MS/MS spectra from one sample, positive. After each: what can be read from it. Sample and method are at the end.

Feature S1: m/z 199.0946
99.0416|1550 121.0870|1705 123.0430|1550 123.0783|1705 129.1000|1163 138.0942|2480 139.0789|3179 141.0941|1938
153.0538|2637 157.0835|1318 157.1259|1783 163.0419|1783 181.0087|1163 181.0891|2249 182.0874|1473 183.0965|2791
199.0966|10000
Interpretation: Ion formula probably C10H15O4+. A better scan would help confirm this. Some main peaks are unassigned, so the spectrum may be mixed. Retention time: 64 s.

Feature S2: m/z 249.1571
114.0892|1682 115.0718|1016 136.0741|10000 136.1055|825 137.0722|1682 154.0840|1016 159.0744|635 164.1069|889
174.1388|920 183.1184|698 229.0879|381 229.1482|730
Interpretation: Composition C12H22N2NaO2+; not identified further. A better scan would help confirm this. Estimated probability 0.98. Retention time: 82 s.
Fragment ions: 137.0722: C7H9N2O+ | 154.0840: C6H13NNaO2+ (loss of C6H9N) | 164.1069: C10H14NO+ (loss of C2H8NNaO)

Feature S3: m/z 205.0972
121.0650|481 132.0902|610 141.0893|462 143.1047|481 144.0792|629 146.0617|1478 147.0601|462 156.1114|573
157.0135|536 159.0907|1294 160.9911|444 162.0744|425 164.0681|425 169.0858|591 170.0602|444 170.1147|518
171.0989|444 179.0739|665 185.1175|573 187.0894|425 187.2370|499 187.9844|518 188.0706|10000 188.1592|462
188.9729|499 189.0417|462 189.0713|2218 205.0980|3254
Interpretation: C11H13N2O2+; most likely C11H12N2O2 as [M+H]+. No structure assigned. Estimated probability 0.90. Retention time: 66 s.
Structure candidates for C11H12N2O2 [M+H]+, most likely first: Tryptophan, NC(Cc1c[nH]c2ccccc12)C(=O)O 0.24 | other 0.76
Fragment ions: 121.0650: C8H9O+ (loss of C3H4N2O) | 144.0792: C10H10N+ (loss of CH3NO2) | 146.0617: C9H8NO+ (loss of C2H5NO) | 159.0907: C10H11N2+ (loss of CH2O2) | 170.0602: C11H8NO+ (loss of H2O + NH3) | 188.0706: C11H10NO2+ (loss of NH3) | 205.0980: C11H13N2O2+ precursor

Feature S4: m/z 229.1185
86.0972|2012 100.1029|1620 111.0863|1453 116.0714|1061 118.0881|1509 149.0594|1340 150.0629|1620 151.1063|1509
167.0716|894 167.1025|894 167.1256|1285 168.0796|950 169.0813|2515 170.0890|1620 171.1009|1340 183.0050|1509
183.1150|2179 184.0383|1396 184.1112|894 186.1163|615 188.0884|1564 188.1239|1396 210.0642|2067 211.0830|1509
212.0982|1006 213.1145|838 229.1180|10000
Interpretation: Ion formula probably C10H17N2O4+. A better scan would help confirm this. Retention time: 71 s.

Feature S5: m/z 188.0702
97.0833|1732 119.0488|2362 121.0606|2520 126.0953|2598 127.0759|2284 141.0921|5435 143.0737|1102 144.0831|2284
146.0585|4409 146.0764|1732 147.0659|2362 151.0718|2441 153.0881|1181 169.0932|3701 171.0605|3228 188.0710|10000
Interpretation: Composition C11H10NO2+; not identified further. A better scan would help confirm this. Some main peaks are unassigned, so the spectrum may be mixed. Retention time: 68 s.

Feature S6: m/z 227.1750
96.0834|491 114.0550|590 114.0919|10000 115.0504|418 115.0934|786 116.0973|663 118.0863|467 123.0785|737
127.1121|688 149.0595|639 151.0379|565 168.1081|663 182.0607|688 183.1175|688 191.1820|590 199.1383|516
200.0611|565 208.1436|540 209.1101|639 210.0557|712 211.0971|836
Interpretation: Composition C12H23N2O2+; not identified further. A better scan would help confirm this. Estimated probability 0.95. Retention time: 81 s.
Fragment ions: 114.0550: C5H8NO2+ | 114.0919: C6H12NO+ | 115.0504: C4H7N2O2+ | 118.0863: C5H12NO2+ | 127.1121: C8H15O+

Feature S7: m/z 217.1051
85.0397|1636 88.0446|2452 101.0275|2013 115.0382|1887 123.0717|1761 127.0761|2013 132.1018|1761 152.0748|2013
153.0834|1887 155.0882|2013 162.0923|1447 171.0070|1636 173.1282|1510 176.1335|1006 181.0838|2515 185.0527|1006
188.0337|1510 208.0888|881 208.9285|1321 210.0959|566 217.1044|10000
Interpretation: Ion formula probably C10H17O5+. A better scan would help confirm this. Some main peaks are unassigned, so the spectrum may be mixed. Retention time: 46 s.

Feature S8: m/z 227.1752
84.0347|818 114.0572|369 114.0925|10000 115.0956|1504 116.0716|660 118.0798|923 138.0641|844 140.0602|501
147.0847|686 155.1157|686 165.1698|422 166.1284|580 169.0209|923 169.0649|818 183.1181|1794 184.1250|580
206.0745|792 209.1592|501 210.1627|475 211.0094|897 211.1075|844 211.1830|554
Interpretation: Composition C12H23N2O2+; not identified further. A better scan would help confirm this. Estimated probability 0.94. Retention time: 82 s.
Fragment ions: 114.0925: C6H12NO+ | 116.0716: C5H10NO2+

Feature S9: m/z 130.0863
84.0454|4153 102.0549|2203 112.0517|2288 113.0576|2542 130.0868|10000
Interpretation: C6H12NO2+; most likely C6H11NO2 as [M+H]+. No structure assigned. Estimated probability 0.90. Retention time: 55 s.
Structure candidates for C6H11NO2 [M+H]+, most likely first: ethyl (Z)-3-aminobut-2-enoate, CCOC(=O)C=C(C)N 0.04 | ethyl 2-aminocyclopropane-1-carboxylate, CCOC(=O)C1CC1N 0.03 | 4-ethoxypyrrolidin-2-one, CCOC1CNC(=O)C1 0.03 | other 0.90
Fragment ions: 84.0454: C4H6NO+ (loss of C2H6O) | 102.0549: C4H8NO2+ (loss of C2H4) | 130.0868: C6H12NO2+ precursor

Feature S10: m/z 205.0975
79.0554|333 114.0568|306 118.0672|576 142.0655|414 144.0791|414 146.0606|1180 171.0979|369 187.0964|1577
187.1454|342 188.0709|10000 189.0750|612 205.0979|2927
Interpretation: Likely Tryptophan, NC(Cc1c[nH]c2ccccc12)C(=O)O (C11H12N2O2, [M+H]+). A better scan would help confirm this. Estimated probability 0.79. Retention time: 68 s.
Structure candidates for C11H12N2O2 [M+H]+, most likely first: Tryptophan, NC(Cc1c[nH]c2ccccc12)C(=O)O 0.79 | other 0.21
Fragment ions: 142.0655: C10H8N+ (loss of CH5NO2) | 144.0791: C10H10N+ (loss of CH3NO2) | 146.0606: C9H8NO+ (loss of C2H5NO) | 188.0709: C11H10NO2+ (loss of NH3) | 205.0979: C11H13N2O2+ precursor

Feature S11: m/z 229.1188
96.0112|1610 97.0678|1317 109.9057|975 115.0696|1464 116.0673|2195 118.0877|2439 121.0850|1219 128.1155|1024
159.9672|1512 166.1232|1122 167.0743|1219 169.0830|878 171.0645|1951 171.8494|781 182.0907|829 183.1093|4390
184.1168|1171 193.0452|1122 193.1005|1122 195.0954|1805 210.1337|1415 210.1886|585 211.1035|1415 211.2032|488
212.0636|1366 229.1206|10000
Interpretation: Composition C10H17N2O4+; not identified further. A better scan would help confirm this. Retention time: 77 s.

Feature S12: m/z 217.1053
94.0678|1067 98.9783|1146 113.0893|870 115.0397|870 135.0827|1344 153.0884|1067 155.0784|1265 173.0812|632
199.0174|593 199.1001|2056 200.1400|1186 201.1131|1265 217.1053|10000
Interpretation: Ion formula probably C10H17O5+. A better scan would help confirm this. Retention time: 51 s.

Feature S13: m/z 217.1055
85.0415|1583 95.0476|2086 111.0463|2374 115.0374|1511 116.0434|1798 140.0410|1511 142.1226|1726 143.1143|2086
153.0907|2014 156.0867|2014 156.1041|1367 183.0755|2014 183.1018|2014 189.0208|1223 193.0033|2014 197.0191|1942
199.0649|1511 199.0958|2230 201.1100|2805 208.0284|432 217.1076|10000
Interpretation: Ion formula probably C10H17O5+. A better scan would help confirm this. Some main peaks are unassigned, so the spectrum may be mixed. Retention time: 52 s.

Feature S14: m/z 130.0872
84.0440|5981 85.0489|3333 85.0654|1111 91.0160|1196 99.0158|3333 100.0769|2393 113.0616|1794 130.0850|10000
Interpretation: Ion formula probably C6H12NO2+. Estimated probability 0.65. Retention time: 52 s.
Fragment ions: 84.0440: C4H6NO+ (loss of C2H6O) | 85.0654: C5H9O+ (loss of CH3NO) | 100.0769: C5H10NO+ (loss of CH2O) | 113.0616: C6H9O2+ (loss of NH3) | 130.0850: C6H12NO2+ precursor

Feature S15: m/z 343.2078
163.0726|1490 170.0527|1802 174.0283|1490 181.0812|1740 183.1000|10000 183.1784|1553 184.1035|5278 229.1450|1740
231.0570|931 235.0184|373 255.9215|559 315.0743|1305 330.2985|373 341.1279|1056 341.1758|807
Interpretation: Composition C16H32NaO6+; not identified further. A better scan would help confirm this. Retention time: 78 s.

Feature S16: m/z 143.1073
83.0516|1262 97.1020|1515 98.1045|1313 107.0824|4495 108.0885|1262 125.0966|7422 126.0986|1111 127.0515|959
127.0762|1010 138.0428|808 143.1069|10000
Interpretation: Composition C8H15O2+; not identified further. A better scan would help confirm this. Retention time: 79 s.

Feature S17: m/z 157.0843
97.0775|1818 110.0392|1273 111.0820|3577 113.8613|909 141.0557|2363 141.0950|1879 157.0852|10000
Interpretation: Ion formula probably C6H14NaO3+. A better scan would help confirm this. Retention time: 55 s.

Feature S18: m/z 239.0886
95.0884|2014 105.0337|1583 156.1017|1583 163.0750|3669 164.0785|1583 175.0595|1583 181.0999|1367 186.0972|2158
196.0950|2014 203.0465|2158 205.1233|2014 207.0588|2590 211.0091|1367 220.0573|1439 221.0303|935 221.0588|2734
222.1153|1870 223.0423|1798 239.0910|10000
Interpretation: Ion formula probably C10H16NaO5+. Another ion of the same compound would help confirm this. Retention time: 61 s.

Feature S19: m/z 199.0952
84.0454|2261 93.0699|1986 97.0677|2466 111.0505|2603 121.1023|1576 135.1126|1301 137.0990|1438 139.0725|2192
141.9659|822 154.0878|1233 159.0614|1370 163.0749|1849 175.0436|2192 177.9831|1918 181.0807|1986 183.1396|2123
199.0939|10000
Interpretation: Ion formula probably C8H16NaO4+. Another ion of the same compound would help confirm this. Retention time: 55 s.

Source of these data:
Species: Homo sapiens
MS platform: maXis
This injection: material: skin swab, lower back; time: Week 10; method: reverse phase C18, positive ESI, Maxis Impact II; clinical group: healthy
Study: Lululemon clothes study
